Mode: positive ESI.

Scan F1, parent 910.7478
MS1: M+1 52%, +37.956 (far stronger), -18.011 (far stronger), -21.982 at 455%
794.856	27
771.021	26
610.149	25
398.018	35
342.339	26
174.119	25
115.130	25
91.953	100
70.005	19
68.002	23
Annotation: Tentative composition C57H100NO7+. A better scan would help confirm this. Much of the strong signal is not assigned to this ion. It comes off at 18.8 min. Collision energy 27.5.

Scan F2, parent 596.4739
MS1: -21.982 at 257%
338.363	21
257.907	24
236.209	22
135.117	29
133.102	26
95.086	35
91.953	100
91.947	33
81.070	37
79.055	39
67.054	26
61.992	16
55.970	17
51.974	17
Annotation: Small ions: 135.117 C10H15+, 133.102 C10H13+, 95.086 C7H11+, 81.070 C6H9+, 79.055 C6H7+, 67.054 C5H7+. It comes off at 19.5 min. Collision energy 27.5.

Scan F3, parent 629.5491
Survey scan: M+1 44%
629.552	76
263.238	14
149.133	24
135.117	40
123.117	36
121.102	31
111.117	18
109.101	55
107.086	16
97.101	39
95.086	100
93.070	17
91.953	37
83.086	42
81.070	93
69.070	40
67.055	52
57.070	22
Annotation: Tentative composition C41H73O4+. It comes off at 15.0 min. Collision energy 27.5.
Peak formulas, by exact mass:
- 629.552: C41H73O4+ (precursor)
- 263.238: C18H31O+
- 149.133: C11H17+
- 135.117: C10H15+
- 123.117: C9H15+
- 121.102: C9H13+
- 111.117: C8H15+
- 109.101: C8H13+
- 107.086: C8H11+
- 97.101: C7H13+
- 95.086: C7H11+
- 93.070: C7H9+
- 83.086: C6H11+
- 81.070: C6H9+
- 69.070: C5H9+
- 67.055: C5H7+
- 57.070: C4H9+

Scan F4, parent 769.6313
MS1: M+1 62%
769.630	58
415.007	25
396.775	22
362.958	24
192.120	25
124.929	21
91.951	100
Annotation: Ion formula C47H86NaO6+; adduct and structure open. A better scan would help confirm this. Much of the strong signal is not assigned to this ion. It comes off at 18.7 min. Collision energy 27.5.

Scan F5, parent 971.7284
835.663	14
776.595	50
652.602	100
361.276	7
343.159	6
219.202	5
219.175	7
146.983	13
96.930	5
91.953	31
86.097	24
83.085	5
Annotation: Small ions: 86.097 C5H12N+, 83.085 C6H11+. Possible markers: 86.097 (leucine or isoleucine immonium). The spectrum may be mixed. It comes off at 15.5 min. Collision energy 27.5.

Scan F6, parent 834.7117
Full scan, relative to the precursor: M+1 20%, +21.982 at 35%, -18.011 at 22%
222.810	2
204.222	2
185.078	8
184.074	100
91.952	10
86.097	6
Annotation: Likely the lipid SM 42:0;O3 (C47H97N2O7P, [M+H]+). The selected precursor is its M+1 isotope peak. It comes off at 16.0 min. Collision energy 27.5.

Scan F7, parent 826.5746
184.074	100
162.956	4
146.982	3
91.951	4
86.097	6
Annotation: Likely the lipid PC 36:1 (C44H86NO8P, [M+K]+). This ion alone may not settle the call. The spectrum may be mixed. It comes off at 13.3 min. Collision energy 27.5.
Peak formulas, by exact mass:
- 162.956: C2H5KO4P+
- 86.097: C5H12N+

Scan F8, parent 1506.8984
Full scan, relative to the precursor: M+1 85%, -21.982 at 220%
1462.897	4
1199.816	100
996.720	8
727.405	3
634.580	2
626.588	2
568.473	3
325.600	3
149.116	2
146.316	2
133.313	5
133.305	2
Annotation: C73H133N3NaO27+; most likely C73H133N3O27 as [M+Na]+. No structure assigned. A better scan would help confirm this. It comes off at 15.0 min. Collision energy 27.5.
Structure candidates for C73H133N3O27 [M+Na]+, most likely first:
- CCCCCCCCCCCCCC=CC(O)C(COC1OC(CO)C(OC2OC(CO)C(OC3OC(CO)C(O)C(O)C3NC(C)=O)C(OC3(C(=O)O)CC(O)C(NC(=O)CO)C(C(O)C(O)CO)O3)C2O)C(O)C1O)NC(=O)CCCCCCCCCCCCCCCCCCCCCCC 15%
- something else 85%

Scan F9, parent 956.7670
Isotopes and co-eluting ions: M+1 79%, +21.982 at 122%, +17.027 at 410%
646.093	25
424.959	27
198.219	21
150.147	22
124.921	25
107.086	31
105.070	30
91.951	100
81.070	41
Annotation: Tentative composition C62H102NO6+. Much of the strong signal is not assigned to this ion. It comes off at 19.5 min. Collision energy 27.5.

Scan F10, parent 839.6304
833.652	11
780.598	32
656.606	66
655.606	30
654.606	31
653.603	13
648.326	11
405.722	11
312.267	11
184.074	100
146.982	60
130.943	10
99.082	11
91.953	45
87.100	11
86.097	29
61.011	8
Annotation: Small ions: 99.082 C6H11O+, 86.097 C5H12N+. The spectrum may be mixed. It comes off at 14.8 min. Collision energy 27.5.

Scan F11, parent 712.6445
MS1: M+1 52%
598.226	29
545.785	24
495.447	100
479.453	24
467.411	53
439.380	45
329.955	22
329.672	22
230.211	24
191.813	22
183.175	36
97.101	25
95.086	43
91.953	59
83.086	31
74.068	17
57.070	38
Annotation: Ion formula C43H86NO6+; adduct and structure open. It comes off at 18.8 min. Collision energy 27.5.

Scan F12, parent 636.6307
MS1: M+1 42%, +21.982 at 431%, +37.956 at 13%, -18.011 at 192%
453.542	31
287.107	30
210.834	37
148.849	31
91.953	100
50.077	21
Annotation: Likely inorganic or metal-containing ion. It comes off at 17.1 min. Collision energy 27.5.

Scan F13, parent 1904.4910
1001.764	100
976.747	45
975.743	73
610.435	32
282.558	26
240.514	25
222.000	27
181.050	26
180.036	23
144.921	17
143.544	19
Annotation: Tentative composition C124H200NaO12+. This ion alone may not settle the call. Much of the strong signal is not assigned to this ion. It comes off at 19.7 min. Collision energy 27.5.

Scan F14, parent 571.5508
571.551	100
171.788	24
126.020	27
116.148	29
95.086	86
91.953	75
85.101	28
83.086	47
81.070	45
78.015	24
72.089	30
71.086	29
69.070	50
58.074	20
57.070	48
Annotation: Small ions: 126.020 C5H4NO3+, 95.086 C7H11+, 85.101 C6H13+, 83.086 C6H11+, 81.070 C6H9+, 71.086 C5H11+, 69.070 C5H9+, 57.070 C4H9+. The spectrum may be mixed. It comes off at 14.5 min. Collision energy 27.5.

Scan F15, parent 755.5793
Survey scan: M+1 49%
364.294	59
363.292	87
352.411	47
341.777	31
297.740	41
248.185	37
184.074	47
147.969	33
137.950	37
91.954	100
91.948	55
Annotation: Ion formula C43H81NO7P+; adduct and structure open. The selected precursor is its M+1 isotope peak. It comes off at 13.4 min. Collision energy 27.5.

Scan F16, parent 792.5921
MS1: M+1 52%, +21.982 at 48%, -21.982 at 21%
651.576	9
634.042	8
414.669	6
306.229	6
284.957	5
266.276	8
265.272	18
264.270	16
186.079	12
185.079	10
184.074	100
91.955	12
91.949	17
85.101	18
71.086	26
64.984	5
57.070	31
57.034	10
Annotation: Tentative composition C46H83NO7P+. It comes off at 13.5 min. Collision energy 27.5.
Peak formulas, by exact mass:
- 651.576: C44H75O3+ loss of C2H8NO4P
- 264.270: C18H34N+
- 184.074: C5H15NO4P+
- 85.101: C6H13+
- 71.086: C5H11+
- 57.070: C4H9+
- 57.034: C3H5O+

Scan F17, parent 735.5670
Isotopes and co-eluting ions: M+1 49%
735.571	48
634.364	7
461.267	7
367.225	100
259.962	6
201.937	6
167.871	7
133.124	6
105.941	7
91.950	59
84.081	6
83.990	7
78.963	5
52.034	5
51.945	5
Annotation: Small ions: 133.124 C7H17O2+, 84.081 C5H10N+. It comes off at 19.2 min. Collision energy 27.5.

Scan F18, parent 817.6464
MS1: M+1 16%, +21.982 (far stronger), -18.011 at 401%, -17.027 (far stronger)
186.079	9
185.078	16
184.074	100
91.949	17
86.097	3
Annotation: Lipid PC 38:1 (C46H90NO8P, [M+H]+); chains and positions are not fixed. The selected precursor is its M+1 isotope peak. It comes off at 12.7 min. Collision energy 27.5.

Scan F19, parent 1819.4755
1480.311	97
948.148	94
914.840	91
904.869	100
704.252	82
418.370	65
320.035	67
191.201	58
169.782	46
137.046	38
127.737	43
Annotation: Tentative composition C118H196NO12+. This ion alone may not settle the call. Much of the strong signal is not assigned to this ion. It comes off at 19.2 min. Collision energy 27.5.

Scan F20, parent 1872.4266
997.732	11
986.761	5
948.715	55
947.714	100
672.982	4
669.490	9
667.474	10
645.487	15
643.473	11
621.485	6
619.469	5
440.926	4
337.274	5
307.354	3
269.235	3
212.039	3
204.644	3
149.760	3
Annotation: Ion formula C122H192NaO12+; adduct and structure open. This ion alone may not settle the call. Much of the strong signal is not assigned to this ion. It comes off at 18.9 min. Collision energy 27.5.

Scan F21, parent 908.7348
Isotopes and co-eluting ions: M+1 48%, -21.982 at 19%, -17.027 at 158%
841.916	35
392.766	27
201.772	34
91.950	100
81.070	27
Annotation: Tentative composition C57H98NO7+. This ion alone may not settle the call. Much of the strong signal is not assigned to this ion. It comes off at 16.5 min. Collision energy 27.5.

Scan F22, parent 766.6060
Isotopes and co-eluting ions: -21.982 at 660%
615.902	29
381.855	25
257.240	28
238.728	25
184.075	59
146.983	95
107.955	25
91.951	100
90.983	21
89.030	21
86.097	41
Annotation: Tentative composition C43H86NNaO6P+. This ion alone may not settle the call. Much of the strong signal is not assigned to this ion. It comes off at 14.8 min. Collision energy 27.5.

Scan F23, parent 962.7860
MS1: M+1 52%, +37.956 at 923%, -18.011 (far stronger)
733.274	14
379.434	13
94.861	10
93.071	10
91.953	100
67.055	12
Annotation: Small ions: 93.071 C7H9+, 67.055 C5H7+. It comes off at 19.6 min. Collision energy 27.5.

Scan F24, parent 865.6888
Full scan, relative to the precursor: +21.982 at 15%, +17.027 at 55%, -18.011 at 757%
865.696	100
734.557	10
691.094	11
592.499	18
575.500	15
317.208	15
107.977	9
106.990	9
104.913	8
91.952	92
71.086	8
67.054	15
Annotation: Tentative composition C53H94NaO7+. This ion alone may not settle the call. It comes off at 19.1 min. Collision energy 27.5.

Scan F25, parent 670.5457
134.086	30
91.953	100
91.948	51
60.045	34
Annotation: Likely inorganic or metal-containing ion. The spectrum may be mixed. It comes off at 15.2 min. Collision energy 27.5.

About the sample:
Sample origin: Mus musculus
MS platform: Thermo Q Exactive Orbitrap
Study design: Mice on different diets (control, high-fat diet, linoleic acid-enriched diet) were treated with dimethyl fumarate or vehicle in an EAE model of multiple sclerosis. Plasma lipidomics tests how diet changes the response to dimethyl fumarate.
Material: blood plasma
Treatment: dimethyl fumarate
Medium: control diet
Run details: chromatography: Reversed phase; Thermo Acclaim C30 (150 x 2.1mm,3um)
Data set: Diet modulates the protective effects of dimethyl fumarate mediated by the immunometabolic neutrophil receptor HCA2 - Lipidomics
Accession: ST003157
